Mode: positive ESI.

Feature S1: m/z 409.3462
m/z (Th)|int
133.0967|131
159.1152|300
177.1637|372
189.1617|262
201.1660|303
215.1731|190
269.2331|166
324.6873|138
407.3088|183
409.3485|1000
Best ion formula, uncertain: C29H45O+. A better scan would help confirm this. Much of the strong signal is not assigned to this ion. Retention 7.1 min.

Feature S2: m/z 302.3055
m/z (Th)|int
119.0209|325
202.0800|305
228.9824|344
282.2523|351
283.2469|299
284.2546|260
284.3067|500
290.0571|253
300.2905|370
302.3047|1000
Best ion formula, uncertain: C18H40NO2+. Much of the strong signal is not assigned to this ion. Retention 7.2 min.

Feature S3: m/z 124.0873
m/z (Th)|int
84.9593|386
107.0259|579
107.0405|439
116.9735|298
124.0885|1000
Best ion formula, uncertain: C6H10N3+. Retention 7.3 min.

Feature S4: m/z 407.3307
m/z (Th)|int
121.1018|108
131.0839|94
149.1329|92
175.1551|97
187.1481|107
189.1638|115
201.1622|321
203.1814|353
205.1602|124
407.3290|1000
Best ion formula, uncertain: C29H43O+. Retention 7.3 min.

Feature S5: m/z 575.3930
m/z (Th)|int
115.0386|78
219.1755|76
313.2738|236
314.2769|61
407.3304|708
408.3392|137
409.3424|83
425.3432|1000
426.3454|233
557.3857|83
Ion C34H55O7+, likely [M+H]+ of C34H54O7; structure open. (p = 0.82). Retention 7.4 min.
Assigned peaks: 115.0386 C5H7O3+; 219.1755 C15H23O+; 313.2738 C19H37O3+; 407.3304 C29H43O+; 408.3392 C29H44O+•; 425.3432 C29H45O2+; 557.3857 C34H53O6+

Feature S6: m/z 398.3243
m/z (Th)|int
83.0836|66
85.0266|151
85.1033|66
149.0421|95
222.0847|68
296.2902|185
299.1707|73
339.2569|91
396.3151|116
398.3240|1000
The ion is C23H44NO4+. A better scan would help confirm this. Retention 7.4 min.

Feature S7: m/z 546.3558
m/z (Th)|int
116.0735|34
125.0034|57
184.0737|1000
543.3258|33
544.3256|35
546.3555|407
Ion C28H53NO7P+, likely [M+H]+ of C28H52NO7P; structure open. Likely class: Glycerophospholipids. A better scan would help confirm this. (p = 0.81). Retention 7.4 min.
Assigned peaks: 184.0737 C5H15NO4P+; 546.3555 C28H53NO7P+ precursor

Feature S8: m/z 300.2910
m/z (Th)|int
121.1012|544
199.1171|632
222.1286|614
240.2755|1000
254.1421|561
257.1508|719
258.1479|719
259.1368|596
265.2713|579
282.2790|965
Unassigned. Retention 7.5 min.

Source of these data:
Organism: Mus musculus
Instrument: maXis
Preparation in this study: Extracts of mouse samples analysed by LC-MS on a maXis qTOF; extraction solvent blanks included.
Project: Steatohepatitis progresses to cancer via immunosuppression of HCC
Tags: HCC, NAFLD, NASH
